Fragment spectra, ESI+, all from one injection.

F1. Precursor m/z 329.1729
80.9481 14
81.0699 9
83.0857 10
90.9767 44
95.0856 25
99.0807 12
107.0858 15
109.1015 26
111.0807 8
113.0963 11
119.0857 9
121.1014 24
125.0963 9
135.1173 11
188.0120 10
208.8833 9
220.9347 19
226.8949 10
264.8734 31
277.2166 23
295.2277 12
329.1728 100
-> By mass alone: 135.1173 C10H15+, 125.0963 C8H13O+, 121.1014 C9H13+, 119.0857 C9H11+, 113.0963 C7H13O+, 111.0807 C7H11O+, 109.1015 C8H13+, 107.0858 C8H11+, 99.0807 C6H11O+, 95.0856 C7H11+, 83.0857 C6H11+, 81.0699 C6H9+. Retention time: 273 s.

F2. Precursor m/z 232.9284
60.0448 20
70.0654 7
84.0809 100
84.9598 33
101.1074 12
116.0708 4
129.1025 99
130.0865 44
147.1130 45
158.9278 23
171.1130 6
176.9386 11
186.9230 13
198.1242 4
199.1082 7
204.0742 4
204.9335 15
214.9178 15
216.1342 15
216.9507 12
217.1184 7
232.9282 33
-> Precursor loses H2O to 214.9178, CO to 204.9335, CH2O2 to 186.9230, C2H2O3 to 158.9278. Retention time: 13 s.

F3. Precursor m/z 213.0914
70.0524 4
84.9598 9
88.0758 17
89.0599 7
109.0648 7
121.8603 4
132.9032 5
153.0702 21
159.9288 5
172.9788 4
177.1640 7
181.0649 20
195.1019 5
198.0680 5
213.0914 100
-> C14H13O2+; most likely C14H12O2 as [M+H]+. No structure assigned. Retention time: 180 s.

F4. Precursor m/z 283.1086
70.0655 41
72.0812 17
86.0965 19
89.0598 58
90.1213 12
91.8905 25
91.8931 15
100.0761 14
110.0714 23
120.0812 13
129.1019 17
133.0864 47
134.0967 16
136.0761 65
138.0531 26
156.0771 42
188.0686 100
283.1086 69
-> By mass alone: 136.0761 C8H10NO+, 134.0967 C9H12N+, 120.0812 C8H10N+, 110.0714 C5H8N3+, 100.0761 C5H10NO+, 89.0598 C4H9O2+, 86.0965 C5H12N+, 72.0812 C4H10N+, 70.0655 C4H8N+. Retention time: 128 s.

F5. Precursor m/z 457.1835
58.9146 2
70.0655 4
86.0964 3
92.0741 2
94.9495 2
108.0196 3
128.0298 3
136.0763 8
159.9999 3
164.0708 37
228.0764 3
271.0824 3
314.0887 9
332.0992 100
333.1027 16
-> By mass alone: 136.0763 C8H10NO+. Retention time: 180 s.

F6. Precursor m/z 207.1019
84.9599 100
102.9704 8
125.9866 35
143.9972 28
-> Likely calcium adduct ion: CaC6H19N2O3+. Retention time: 260 s.

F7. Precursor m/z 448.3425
64.9777 4
73.8748 5
87.9401 5
90.9767 26
93.9989 5
107.9304 5
120.0811 68 C8H10N+
166.0865 100 C9H12NO2+
167.0902 8
234.2394 5
238.9982 5
-> Ion formula C27H46NO4+; adduct and structure open. Class: Carboxylic acids and derivatives. A better scan would help confirm this. Retention time: 360 s.

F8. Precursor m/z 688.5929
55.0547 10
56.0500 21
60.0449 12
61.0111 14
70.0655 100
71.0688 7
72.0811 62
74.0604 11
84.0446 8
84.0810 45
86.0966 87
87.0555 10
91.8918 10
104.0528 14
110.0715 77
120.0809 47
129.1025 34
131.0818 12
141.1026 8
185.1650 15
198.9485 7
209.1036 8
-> By mass alone: 141.1026 C7H13N2O+, 131.0818 C5H11N2O2+, 129.1025 C6H13N2O+, 120.0809 C8H10N+, 110.0715 C5H8N3+, 87.0555 C3H7N2O+, 86.0966 C5H12N+, 84.0810 C5H10N+, 84.0446 C4H6NO+, 74.0604 C3H8NO+, 72.0811 C4H10N+, 70.0655 C4H8N+, 60.0449 C2H6NO+, 56.0500 C3H6N+, 55.0547 C4H7+. Retention time: 243 s.

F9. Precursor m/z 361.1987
70.0654 22 C4H8N+
72.0811 15 C4H10N+
74.0603 19 C3H8NO+
84.0446 21 C4H6NO+
86.0966 100 C5H12N+
102.0551 24 C4H8NO2+
118.0864 11 C5H12NO2+
120.0658 60 C4H10NO3+
129.0661 18 C5H9N2O2+
157.1337 27 C8H17N2O+
159.0766 19 C6H11N2O3+
175.1193 21 C6H15N4O2+
176.1031 14 C6H14N3O3+
185.1288 11 C9H17N2O2+
187.1445 37 C9H19N2O2+
197.1290 32 C10H17N2O2+
200.1398 20 C9H18N3O2+
201.1238 19 C9H17N2O3+
215.1392 60 C10H19N2O3+
217.0821 20
245.0771 12
361.1985 32 C17H25N6O3+ (precursor)
-> Best ion formula, uncertain: C17H25N6O3+. The call may need more than this one scan. Retention time: 29 s.
Candidates for C17H24N6O3 [M+H]+, with the chance of each: 0.35 tryptophylarginine, NC(N)=NCCCC(NC(=O)C(N)Cc1c[nH]c2ccccc12)C(=O)O; 0.06 N=C(N)NCCCC(N)C(=O)NC(Cc1c[nH]c2ccccc12)C(=O)O; 0.59 something else

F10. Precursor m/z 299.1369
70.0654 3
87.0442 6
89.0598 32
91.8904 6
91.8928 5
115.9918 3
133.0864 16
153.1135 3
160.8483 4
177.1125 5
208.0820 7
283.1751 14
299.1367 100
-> By mass alone: 153.1135 C7H13N4+, 133.0864 C6H13O3+, 89.0598 C4H9O2+, 87.0442 C4H7O2+, 70.0654 C4H8N+. Retention time: 161 s.

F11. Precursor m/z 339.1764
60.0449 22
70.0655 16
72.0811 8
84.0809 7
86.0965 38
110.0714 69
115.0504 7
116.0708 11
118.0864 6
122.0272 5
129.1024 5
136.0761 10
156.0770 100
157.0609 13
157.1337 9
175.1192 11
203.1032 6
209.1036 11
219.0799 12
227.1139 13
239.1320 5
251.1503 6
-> Best ion formula, uncertain: C13H27N2O8+. This ion alone may not settle the call. Retention time: 19 s.

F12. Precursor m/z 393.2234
72.0811 25 C4H10N+
84.0810 48 C5H10N+
86.0965 7 C5H12N+
101.1075 9 C5H13N2+
126.0552 5 C6H8NO2+
129.1025 100 C6H13N2O+
130.1058 6
149.0235 23 C8H5O3+
150.0268 16
150.0915 23 C9H12NO+
182.1181 7 C10H16NO2+
183.1497 11 C10H19N2O+
198.1130 12 C10H16NO3+
210.1129 15 C11H16NO3+
216.1234 12 C10H18NO4+
228.1708 7
231.1708 7 C11H23N2O3+
263.1762 5 C15H23N2O2+
309.1809 74 C16H25N2O4+ (CH8O4 lost)
310.1845 14
339.1924 12 C17H27N2O5+ (3 H2O lost)
357.2017 21 C17H29N2O6+ (2 H2O lost)
-> Best ion formula, uncertain: C17H33N2O8+. Retention time: 80 s.

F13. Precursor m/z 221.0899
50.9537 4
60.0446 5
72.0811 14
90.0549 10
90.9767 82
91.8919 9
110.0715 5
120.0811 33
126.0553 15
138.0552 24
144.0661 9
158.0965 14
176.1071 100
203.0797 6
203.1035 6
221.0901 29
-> Best ion formula, uncertain: C9H14N2NaO3+. This ion alone may not settle the call. Much of the strong signal is not assigned to this ion. Retention time: 44 s.

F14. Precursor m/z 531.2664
50.8973 5
70.0655 17 C4H8N+
72.0810 9 C4H10N+
84.0809 12 C5H10N+
86.0965 7 C5H12N+
91.8908 10
116.0708 11 C5H10NO2+
129.1031 6 C6H13N2O+
139.0574 6
215.1390 6 C10H19N2O3+
256.0912 6 C8H15N3NaO5+
277.1271 100 C11H18N4NaO3+
278.1302 11
298.7912 6
-> Best ion formula, uncertain: C22H36N8NaO6+. This ion alone may not settle the call. Retention time: 34 s.

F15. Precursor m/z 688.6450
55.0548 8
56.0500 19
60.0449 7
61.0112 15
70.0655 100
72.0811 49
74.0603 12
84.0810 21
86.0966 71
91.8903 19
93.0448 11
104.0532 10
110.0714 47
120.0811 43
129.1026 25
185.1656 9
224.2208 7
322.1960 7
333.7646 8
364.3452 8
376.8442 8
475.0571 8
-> Candidate ion formulas, none certain: C41H86NO6+ (52% of fragment height). By mass alone: 120.0811 C8H10N+, 86.0966 C5H12N+, 84.0810 C5H10N+, 74.0603 C3H8NO+, 72.0811 C4H10N+, 70.0655 C4H8N+, 60.0449 C2H6NO+, 56.0500 C3H6N+, 55.0548 C4H7+. Retention time: 237 s.

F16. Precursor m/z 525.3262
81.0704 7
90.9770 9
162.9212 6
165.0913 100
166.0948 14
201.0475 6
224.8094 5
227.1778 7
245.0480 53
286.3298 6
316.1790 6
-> By mass alone: 165.0913 C10H13O2+, 81.0704 C6H9+. Retention time: 317 s.

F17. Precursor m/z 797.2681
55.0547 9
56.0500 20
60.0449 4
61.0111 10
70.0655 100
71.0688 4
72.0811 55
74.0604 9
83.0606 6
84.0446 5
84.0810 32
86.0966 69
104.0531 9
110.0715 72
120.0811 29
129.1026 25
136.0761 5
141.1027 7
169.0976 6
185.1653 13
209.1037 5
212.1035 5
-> By mass alone: 169.0976 C8H13N2O2+, 141.1027 C7H13N2O+, 129.1026 C6H13N2O+, 120.0811 C8H10N+, 110.0715 C5H8N3+, 86.0966 C5H12N+, 84.0810 C5H10N+, 84.0446 C4H6NO+, 83.0606 C4H7N2+, 74.0604 C3H8NO+, 72.0811 C4H10N+, 70.0655 C4H8N+, 56.0500 C3H6N+, 55.0547 C4H7+. Retention time: 240 s.

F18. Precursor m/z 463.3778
52.0353 5
56.0267 5
57.9513 4
57.9664 5
64.9778 7
74.1042 5
81.0701 8 C6H9+
90.9769 12
97.1014 6 C7H13+
119.8608 6
123.1171 6 C9H15+
144.0751 6
165.0913 100 C10H13O2+
166.0942 28
177.0921 9 C11H13O2+
206.1259 8
212.9247 8
282.1499 6
304.0319 6
426.3485 11
442.1121 7
-> C29H51O4+; most likely C29H50O4 as [M+H]+. No structure assigned. A better scan would help confirm this. Retention time: 360 s.
Candidates for C29H50O4 [M+H]+, with the chance of each: 0.14 Cc1c(C)c2c(c(C)c1O)CCC(C)(CCCC(C)CCCC(C)(O)CCCC(C)(C)O)O2; 0.04 Cc1c(C)c2c(c(C)c1O)CCC(C)(CCCC(C)CC(O)CC(C)CCCC(C)(C)O)O2; 0.04 CC1=C(C)C(=O)C(CCC(C)(O)CCCC(C)CCCC(C)CCCC(C)CO)=C(C)C1=O; 0.78 something else

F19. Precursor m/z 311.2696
69.0703 15 C5H9+
73.0399 12 C2H5N2O+
81.0701 29 C6H9+
84.9599 23
90.9767 33
95.0857 44 C7H11+
109.1013 41 C8H13+
110.1048 13
123.0418 12
123.1170 40 C9H15+
137.1330 15 C10H17+
168.1749 13 C11H22N+
174.9004 16
192.9115 24
197.1652 32 C11H21N2O+
220.9058 17
221.2268 60 C16H29+ (C2H6N2O2 lost)
222.2291 12
248.9006 64
266.9116 12
281.2594 49 C17H33N2O+ (CH2O lost)
311.2694 100 C18H35N2O2+ (precursor)
-> Ion formula C18H35N2O2+; adduct and structure open. Retention time: 291 s.

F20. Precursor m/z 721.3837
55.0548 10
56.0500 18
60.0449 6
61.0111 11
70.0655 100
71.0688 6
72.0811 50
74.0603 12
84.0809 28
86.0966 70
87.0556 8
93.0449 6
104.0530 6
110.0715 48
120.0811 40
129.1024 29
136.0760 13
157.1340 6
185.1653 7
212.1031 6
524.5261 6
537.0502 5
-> By mass alone: 157.1340 C8H17N2O+, 136.0760 C8H10NO+, 129.1024 C6H13N2O+, 120.0811 C8H10N+, 110.0715 C5H8N3+, 93.0449 C5H5N2+, 87.0556 C3H7N2O+, 86.0966 C5H12N+, 84.0809 C5H10N+, 74.0603 C3H8NO+, 72.0811 C4H10N+, 70.0655 C4H8N+, 60.0449 C2H6NO+, 56.0500 C3H6N+, 55.0548 C4H7+. Retention time: 253 s.

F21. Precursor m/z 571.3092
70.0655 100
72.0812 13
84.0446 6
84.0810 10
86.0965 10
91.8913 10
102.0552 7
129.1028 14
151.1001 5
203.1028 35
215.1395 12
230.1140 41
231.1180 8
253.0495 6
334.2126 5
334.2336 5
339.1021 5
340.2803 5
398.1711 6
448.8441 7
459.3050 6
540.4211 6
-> Candidate ion formulas, none certain: C25H43N6O9+ (77% of fragment height). By mass alone: 129.1028 C6H13N2O+, 102.0552 C4H8NO2+, 86.0965 C5H12N+, 84.0810 C5H10N+, 84.0446 C4H6NO+, 72.0812 C4H10N+, 70.0655 C4H8N+. Retention time: 131 s.

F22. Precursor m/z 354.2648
55.9030 5
82.9452 6
85.0287 6 C4H5O2+
90.9768 10
91.1255 6
143.8836 6
153.1279 17 C10H17O+
158.9650 6
308.9003 11
336.2534 37 C20H34NO3+ (H2O lost)
337.2563 8
354.2643 100 C20H36NO4+ (precursor)
-> Best ion formula, uncertain: C20H36NO4+. Retention time: 238 s.

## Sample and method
Organism or sample type: Homo sapiens
Instrument: Q Exactive
Preparation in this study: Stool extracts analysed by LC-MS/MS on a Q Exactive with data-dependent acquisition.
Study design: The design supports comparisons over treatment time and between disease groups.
Run details: clinical group: inflammatory bowel disease; material: feces; time: week 3
Data set: Untargeted Metabolomics Samples UCSD
Keywords: untargeted metabolomics, LCMS
